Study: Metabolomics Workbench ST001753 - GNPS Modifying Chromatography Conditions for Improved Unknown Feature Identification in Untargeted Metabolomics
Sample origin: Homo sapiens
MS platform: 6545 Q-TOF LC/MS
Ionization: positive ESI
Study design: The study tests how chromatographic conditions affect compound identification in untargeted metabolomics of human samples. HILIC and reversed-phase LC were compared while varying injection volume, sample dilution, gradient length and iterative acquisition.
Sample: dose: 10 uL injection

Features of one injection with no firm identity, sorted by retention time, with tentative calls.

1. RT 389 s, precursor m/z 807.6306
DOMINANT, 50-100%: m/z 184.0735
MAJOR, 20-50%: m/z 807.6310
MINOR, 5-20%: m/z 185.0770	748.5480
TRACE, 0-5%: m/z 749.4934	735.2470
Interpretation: Ion formula probably C45H89N2NaO6P+. Another ion of the same compound would help confirm this. Estimated probability 0.68.

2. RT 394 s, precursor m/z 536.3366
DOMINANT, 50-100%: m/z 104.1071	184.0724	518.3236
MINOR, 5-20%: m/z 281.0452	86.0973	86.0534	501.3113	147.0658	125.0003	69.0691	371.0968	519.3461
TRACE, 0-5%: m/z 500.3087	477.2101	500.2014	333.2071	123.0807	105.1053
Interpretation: C26H51NO8P+; most likely C26H50NO8P as [M+H]+. No structure assigned. Class: Glycerophospholipids. Estimated probability 0.77.
Annotated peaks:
  69.0691 C5H9+
  86.0973 C5H12N+
  104.1071 C5H14NO+
  125.0003 C2H6O4P+
  147.0658 C6H11O4+
  518.3236 C26H49NO7P+ loss of H2O

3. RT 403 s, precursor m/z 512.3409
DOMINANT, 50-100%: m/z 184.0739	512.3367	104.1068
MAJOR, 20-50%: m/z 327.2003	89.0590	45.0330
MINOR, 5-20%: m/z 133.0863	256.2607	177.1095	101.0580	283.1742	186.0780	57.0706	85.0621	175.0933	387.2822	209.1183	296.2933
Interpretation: By mass alone: 133.0863 C6H13O3+, 104.1068 C5H14NO+, 89.0590 C4H9O2+, 57.0706 C4H9+, 45.0330 C2H5O+. Often a marker: 133.0863 (polyethylene glycol unit), 104.1068 (choline), 89.0590 (polyethylene glycol unit); isomers are possible. No formula scored well. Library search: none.

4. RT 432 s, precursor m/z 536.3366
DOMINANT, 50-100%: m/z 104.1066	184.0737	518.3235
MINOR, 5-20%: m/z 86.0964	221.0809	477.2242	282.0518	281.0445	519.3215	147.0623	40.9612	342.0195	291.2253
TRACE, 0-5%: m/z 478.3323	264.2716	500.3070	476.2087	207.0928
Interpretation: Tentatively the lipid LPC 18:2;O (C26H50NO8P, [M+H]+). Estimated probability 0.91.
Annotated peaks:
  86.0964 C5H12N+
  104.1066 C5H14NO+
  221.0809 C12H13O4+
  518.3235 C26H49NO7P+ loss of H2O

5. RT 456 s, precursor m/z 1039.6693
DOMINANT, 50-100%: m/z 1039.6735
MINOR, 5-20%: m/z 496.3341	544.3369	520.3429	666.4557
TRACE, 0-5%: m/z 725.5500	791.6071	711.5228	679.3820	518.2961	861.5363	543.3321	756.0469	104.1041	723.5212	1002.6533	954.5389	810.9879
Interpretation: Likely the lipid LPC 18:2 (C26H50NO7P, [2M+H]+). Another ion of the same compound would help confirm this. Estimated probability 0.74.
Annotated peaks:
  666.4557 C37H64NO9+
  1039.6735 C52H101N2O14P2+ precursor

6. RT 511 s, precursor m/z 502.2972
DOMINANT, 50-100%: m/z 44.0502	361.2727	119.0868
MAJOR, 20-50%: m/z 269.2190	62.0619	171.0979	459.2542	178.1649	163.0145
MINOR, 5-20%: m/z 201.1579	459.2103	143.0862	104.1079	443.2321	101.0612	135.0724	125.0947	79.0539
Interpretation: By mass alone: 143.0862 C11H11+, 104.1079 C5H14NO+, 79.0539 C6H7+, 44.0502 C2H6N+. Often a marker: 104.1079 (choline); isomers are possible. No formula scored well. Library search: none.

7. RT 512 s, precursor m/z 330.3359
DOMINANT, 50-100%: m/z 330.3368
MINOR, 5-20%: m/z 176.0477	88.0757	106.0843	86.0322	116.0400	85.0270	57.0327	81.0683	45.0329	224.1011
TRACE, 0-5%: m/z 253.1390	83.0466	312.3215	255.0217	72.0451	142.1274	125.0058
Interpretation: Ion formula probably C20H44NO2+. This scan alone may not settle the call.

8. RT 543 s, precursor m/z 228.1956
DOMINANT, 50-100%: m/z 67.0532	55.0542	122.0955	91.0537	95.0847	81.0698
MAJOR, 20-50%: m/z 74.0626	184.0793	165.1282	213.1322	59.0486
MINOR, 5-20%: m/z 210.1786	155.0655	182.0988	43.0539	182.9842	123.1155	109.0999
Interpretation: C13H26NO2+; most likely C13H25NO2 as [M+H]+. No structure assigned. Estimated probability 0.86.
Annotated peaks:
  43.0539 C3H7+ loss of C10H19NO2
  55.0542 C4H7+ loss of C9H19NO2
  59.0486 C3H7O+ loss of C10H19NO
  67.0532 C5H7+ loss of C8H19NO2
  81.0698 C6H9+ loss of C7H17NO2
  91.0537 C7H7+ loss of C6H19NO2
  95.0847 C7H11+ loss of C6H15NO2
  109.0999 C8H13+ loss of C5H13NO2
  122.0955 C8H12N+ loss of C5H14O2
  123.1155 C9H15+ loss of C4H11NO2
  165.1282 C11H17O+ loss of C2H9NO

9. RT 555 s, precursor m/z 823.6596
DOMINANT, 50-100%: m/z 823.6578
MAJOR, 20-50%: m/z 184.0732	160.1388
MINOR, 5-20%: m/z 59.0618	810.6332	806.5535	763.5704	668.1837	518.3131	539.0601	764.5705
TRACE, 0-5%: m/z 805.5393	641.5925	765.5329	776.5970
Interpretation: Ion formula probably C46H91N2NaO6P+. What was isolated is the M+2 isotope of that ion.

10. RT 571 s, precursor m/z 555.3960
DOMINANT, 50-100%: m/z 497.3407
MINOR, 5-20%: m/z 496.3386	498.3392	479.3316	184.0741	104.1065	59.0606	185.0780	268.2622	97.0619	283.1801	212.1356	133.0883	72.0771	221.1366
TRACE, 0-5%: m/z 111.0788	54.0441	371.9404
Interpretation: By mass alone: 104.1065 C5H14NO+, 59.0606 C2H7N2+. No formula scored well. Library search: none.

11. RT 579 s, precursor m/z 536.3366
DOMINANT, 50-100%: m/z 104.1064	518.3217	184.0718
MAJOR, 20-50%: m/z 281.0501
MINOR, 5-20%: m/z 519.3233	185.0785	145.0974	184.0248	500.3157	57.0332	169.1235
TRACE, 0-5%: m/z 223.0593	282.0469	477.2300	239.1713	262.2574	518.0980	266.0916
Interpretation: C26H51NO8P+; most likely C26H50NO8P as [M+H]+. No structure assigned. Class: Glycerophospholipids. Estimated probability 0.77.
Annotated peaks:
  57.0332 C3H5O+
  104.1064 C5H14NO+
  184.0248 C7H6NO5+
  223.0593 C11H11O5+
  500.3157 C26H47NO6P+ loss of 2 H2O
  518.3217 C26H49NO7P+ loss of H2O

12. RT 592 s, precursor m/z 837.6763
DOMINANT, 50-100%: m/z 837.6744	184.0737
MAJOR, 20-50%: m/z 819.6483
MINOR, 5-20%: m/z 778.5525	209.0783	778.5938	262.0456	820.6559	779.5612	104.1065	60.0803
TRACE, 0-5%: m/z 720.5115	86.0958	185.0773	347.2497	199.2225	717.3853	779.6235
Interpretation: Ion formula probably C47H93N2NaO6P+. What was isolated is the M+2 isotope of that ion. Estimated probability 0.51.

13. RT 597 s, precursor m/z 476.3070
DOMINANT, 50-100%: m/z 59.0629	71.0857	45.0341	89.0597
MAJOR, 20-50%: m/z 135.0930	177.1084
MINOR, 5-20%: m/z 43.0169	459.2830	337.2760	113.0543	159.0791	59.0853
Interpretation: By mass alone: 89.0597 C4H9O2+, 71.0857 C5H11+, 59.0853 C4H11+, 45.0341 C2H5O+, 43.0169 C2H3O+. Often a marker: 89.0597 (polyethylene glycol unit); isomers are possible. No formula scored well. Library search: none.

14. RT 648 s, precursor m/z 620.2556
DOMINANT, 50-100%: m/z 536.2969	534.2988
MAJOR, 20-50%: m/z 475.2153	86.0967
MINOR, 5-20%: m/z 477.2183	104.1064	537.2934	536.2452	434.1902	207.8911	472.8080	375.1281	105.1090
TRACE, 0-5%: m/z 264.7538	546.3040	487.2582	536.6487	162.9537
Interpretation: By mass alone: 104.1064 C5H14NO+, 86.0967 C5H12N+. Often a marker: 104.1064 (choline), 86.0967 (leucine or isoleucine immonium); isomers are possible. No formula scored well. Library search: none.

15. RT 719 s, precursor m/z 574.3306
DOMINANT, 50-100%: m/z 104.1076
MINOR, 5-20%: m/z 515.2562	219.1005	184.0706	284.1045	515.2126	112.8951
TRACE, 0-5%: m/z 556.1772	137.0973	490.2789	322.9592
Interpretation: Losses from the precursor: C3H9N to 515.2562. By mass alone: 104.1076 C5H14NO+. Often a marker: 104.1076 (choline); isomers are possible. No formula scored well. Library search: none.

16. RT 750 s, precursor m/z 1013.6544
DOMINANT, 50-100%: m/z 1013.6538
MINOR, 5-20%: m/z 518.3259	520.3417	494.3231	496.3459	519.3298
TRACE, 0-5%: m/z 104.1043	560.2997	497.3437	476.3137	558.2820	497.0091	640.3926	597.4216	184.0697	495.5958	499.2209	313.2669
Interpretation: Ion formula probably C48H100N2NaO14P2+. Another ion of the same compound would help confirm this. Estimated probability 0.54.

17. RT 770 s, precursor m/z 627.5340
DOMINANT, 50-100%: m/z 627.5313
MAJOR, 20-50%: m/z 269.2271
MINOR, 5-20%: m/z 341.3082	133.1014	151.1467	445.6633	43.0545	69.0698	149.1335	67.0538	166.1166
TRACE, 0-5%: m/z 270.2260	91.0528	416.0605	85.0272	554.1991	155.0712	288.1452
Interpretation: By mass alone: 149.1335 C11H17+, 133.1014 C10H13+, 69.0698 C5H9+, 67.0538 C5H7+, 43.0545 C3H7+. No formula scored well. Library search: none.

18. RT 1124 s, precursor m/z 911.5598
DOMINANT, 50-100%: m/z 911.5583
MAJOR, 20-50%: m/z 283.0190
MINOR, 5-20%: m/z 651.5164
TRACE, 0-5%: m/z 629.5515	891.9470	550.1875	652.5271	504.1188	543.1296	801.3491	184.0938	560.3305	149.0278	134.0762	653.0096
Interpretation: C47H85NaO13P+; most likely C47H85O13P as [M+Na]+. No structure assigned. Class: Glycerophospholipids. Estimated probability 0.81.

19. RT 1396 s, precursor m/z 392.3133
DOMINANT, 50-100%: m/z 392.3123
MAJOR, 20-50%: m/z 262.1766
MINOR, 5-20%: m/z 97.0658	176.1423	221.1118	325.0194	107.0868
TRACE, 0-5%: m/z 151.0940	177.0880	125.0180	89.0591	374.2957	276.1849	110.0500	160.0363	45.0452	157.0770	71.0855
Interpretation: By mass alone: 97.0658 C6H9O+, 89.0591 C4H9O2+. Tentative formulas, best first: C19H42N3O5+ 0.16. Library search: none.

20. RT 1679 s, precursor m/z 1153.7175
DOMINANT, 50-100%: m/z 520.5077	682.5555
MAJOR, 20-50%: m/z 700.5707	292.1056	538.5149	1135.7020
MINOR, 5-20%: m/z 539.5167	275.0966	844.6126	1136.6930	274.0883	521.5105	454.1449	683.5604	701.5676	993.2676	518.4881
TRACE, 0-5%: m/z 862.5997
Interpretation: C57H105N2O21+; most likely C57H104N2O21 as [M+H]+. No structure assigned. Class: Sphingolipids. Estimated probability 0.92.
Chance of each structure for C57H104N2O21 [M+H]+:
  GM3 d18:1/16:0, CCCCCCCCCCCCCC=CC(O)C(COC1OC(CO)C(OC2OC(CO)C(O)C(OC3(C(=O)O)CC(O)C(NC(C)=O)C(C(O)C(O)CO)O3)C2O)C(O)C1O)NC(=O)CCCCCCCCCCCCCCC, p=51%
  GM3 d20:1/14:0, CCCCCCCCCCCCCCCC=CC(O)C(COC1OC(CO)C(OC2OC(CO)C(O)C(OC3(C(=O)O)CC(O)C(NC(C)=O)C(C(O)C(O)CO)O3)C2O)C(O)C1O)NC(=O)CCCCCCCCCCCCC, p=5%
  CCCCCCCCCCCCCC=CC(O)C(COC1OC(CO)C(O)C(OC2OC(CO)C(O)C(OC3(C(=O)O)CC(O)C(NC(C)=O)C(C(O)C(O)CO)O3)C2O)C1O)NC(=O)CCCCCCCCCCCCCCC, p=3%
  something else, p=41%
Annotated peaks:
  275.0966 C8H19O10+
  292.1056 C14H16N2O5+•
  454.1449 C31H20NO3+
  682.5555 C40H76NO7+
  700.5707 C40H78NO8+
  844.6126 C46H86NO12+
  1135.7020 C57H103N2O20+ loss of H2O
  1136.6930 C57H102NO21+ loss of NH3

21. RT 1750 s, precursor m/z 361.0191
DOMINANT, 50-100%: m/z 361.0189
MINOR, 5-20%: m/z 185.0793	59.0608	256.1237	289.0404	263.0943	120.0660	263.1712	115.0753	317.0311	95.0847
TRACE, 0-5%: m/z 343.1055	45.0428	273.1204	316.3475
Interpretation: By mass alone: 120.0660 C4H10NO3+, 59.0608 C2H7N2+. No formula scored well. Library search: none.

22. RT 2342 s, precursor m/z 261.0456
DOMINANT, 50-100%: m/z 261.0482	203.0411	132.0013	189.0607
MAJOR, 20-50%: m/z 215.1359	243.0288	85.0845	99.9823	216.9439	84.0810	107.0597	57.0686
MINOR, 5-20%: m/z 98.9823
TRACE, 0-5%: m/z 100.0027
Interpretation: By mass alone: 107.0597 C6H7N2+, 57.0686 C4H9+. No formula scored well. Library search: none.

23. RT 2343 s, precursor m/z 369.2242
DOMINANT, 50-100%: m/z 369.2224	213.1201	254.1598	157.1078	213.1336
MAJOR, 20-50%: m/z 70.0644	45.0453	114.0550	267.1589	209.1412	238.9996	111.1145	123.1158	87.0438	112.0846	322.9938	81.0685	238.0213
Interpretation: Ion formula probably C16H29N6O4+. Estimated probability 0.60.
Chance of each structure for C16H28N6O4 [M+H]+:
  H-arg-pro-pro-oh sulfate salt, NC(N)=NCCCC(N)C(=O)N1CCCC1C(=O)N1CCCC1C(=O)O, p=43%
  something else, p=57%
Annotated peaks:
  70.0644 C4H8N+
  87.0438 C4H7O2+
  114.0550 C5H8NO2+
  123.1158 C9H15+
  157.1078 C6H13N4O+
  209.1412 C12H19NO2+•
  213.1201 C8H15N5O2+•
  213.1336 C9H17N4O2+ loss of C7H12N2O2
  254.1598 C11H20N5O2+ loss of C5H9NO2
  369.2224 C16H29N6O4+ precursor

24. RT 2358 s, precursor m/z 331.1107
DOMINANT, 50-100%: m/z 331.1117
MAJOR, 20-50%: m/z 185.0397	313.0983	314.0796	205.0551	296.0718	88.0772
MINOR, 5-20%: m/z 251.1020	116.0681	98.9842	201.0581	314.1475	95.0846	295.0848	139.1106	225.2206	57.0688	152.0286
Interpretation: Ion formula probably C11H20N2NaO8+. This scan alone may not settle the call. Estimated probability 0.73.
Annotated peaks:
  57.0688 C4H9+
  95.0846 C7H11+
  139.1106 C9H15O+ loss of C2H5N2NaO7
  185.0397 C3H9N2O7+ loss of C8H11NaO
  313.0983 C11H18N2NaO7+ loss of H2O
  331.1117 C11H20N2NaO8+ precursor

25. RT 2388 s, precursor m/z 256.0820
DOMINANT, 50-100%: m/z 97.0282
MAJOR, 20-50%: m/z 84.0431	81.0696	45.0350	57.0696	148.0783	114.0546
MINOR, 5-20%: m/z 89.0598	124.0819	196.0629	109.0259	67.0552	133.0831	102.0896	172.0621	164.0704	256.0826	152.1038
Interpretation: Ion formula probably C11H14NO6+. This scan alone may not settle the call. Estimated probability 0.88.
Annotated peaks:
  57.0696 C4H9+ loss of C7H5NO6
  67.0552 C5H7+ loss of C6H7NO6
  81.0696 C6H9+ loss of C5H5NO6
  84.0431 C4H6NO+ loss of C7H8O5
  89.0598 C4H9O2+ loss of C7H5NO4
  97.0282 C5H5O2+ loss of C6H9NO4
  114.0546 C5H8NO2+ loss of C6H6O4
  164.0704 C9H10NO2+ loss of C2H4O4
  256.0826 C11H14NO6+ precursor
